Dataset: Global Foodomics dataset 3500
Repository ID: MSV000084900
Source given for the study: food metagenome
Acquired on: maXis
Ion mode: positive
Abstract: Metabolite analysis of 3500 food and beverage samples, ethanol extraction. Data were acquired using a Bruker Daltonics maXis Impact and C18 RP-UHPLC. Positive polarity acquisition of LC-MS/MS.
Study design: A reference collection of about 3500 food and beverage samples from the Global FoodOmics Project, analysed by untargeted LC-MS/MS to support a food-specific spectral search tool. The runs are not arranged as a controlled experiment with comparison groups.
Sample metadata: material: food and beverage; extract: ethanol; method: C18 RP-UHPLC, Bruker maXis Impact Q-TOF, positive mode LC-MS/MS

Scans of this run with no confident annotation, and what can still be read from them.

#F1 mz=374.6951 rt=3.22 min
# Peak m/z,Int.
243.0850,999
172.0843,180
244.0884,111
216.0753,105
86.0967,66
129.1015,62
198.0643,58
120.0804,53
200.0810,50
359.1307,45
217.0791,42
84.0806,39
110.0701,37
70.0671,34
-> By mass alone: 120.0804 C8H10N+, 86.0967 C5H12N+.

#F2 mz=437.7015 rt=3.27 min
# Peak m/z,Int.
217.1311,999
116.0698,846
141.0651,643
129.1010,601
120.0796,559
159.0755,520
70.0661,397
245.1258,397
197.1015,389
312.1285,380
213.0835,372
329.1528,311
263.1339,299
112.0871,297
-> By mass alone: 112.0871 C5H10N3+.

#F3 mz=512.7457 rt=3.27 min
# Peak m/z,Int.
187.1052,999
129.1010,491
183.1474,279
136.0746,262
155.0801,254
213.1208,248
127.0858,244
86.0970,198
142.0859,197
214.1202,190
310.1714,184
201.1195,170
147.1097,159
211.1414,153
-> By mass alone: 86.0970 C5H12N+. Often a marker: 86.0970 (leucine or isoleucine immonium); isomers are possible.
